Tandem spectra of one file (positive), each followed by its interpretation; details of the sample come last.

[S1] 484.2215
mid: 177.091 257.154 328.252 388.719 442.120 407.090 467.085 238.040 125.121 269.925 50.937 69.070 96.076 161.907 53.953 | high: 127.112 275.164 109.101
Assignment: Small ions: 127.112 C8H15O+, 109.101 C8H13+, 69.070 C5H9+. Formula candidates: C22H35N3O7P+ 0.29. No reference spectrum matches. tR 216 s.

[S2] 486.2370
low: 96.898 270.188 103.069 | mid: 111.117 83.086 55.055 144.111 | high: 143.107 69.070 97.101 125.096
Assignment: Small ions: 143.107 C8H15O2+, 125.096 C8H13O+, 111.117 C8H15+, 97.101 C7H13+, 83.086 C6H11+, 69.070 C5H9+, 55.055 C4H7+. Formula candidates: C22H37N3O7P+ 0.16. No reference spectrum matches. tR 227 s.

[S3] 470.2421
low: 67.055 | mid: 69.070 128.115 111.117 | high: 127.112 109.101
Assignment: Small ions: 127.112 C8H15O+, 111.117 C8H15+, 109.101 C8H13+, 69.070 C5H9+. Formula: undetermined. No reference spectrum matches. tR 217 s.

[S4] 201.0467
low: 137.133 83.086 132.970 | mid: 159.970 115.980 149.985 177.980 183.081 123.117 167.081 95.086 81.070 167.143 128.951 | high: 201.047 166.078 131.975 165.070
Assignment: Composition C13H10Cl+; not identified further. tR 227 s.

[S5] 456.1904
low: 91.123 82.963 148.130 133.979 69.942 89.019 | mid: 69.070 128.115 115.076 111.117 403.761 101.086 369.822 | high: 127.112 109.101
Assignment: Small ions: 127.112 C8H15O+, 115.076 C6H11O2+, 111.117 C8H15+, 109.101 C8H13+, 69.070 C5H9+. Formula candidates: C20H31N3O7P+ 0.13. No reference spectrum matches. tR 202 s.

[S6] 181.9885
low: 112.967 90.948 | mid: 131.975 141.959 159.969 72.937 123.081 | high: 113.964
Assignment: Reads as inorganic or metal-containing ion. tR 202 s.

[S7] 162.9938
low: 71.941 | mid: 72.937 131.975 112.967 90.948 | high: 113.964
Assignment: Reads as inorganic or metal-containing ion. tR 499 s.

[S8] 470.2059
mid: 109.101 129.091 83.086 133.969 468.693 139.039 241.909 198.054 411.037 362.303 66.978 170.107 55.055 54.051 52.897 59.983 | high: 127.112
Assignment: Formula candidates: C19H36NO10S+ 0.54. If C19H36NO10S+: fragments: 139.039 C7H7O3+, 129.091 C7H13O2+, 127.112 C8H15O+, 109.101 C8H13+, 83.086 C6H11+, 55.055 C4H7+. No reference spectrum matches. tR 208 s.

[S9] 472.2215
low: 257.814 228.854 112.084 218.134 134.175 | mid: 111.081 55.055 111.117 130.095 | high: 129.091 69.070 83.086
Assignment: Small ions: 129.091 C7H13O2+, 111.117 C8H15+, 111.081 C7H11O+, 83.086 C6H11+, 69.070 C5H9+, 55.055 C4H7+. Formula candidates: C19H38NO10S+ 0.21. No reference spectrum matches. tR 205 s.

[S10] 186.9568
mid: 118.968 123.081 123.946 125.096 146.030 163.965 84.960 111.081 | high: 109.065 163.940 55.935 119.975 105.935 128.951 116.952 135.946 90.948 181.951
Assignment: Reads as inorganic or metal-containing ion. tR 189 s.

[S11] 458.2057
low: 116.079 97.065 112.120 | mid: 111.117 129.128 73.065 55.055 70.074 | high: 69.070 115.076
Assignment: Small ions: 129.128 C8H17O+, 115.076 C6H11O2+, 111.117 C8H15+, 73.065 C4H9O+, 69.070 C5H9+, 55.055 C4H7+. Formula candidates: C18H36NO10S+ 0.20. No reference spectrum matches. tR 198 s.
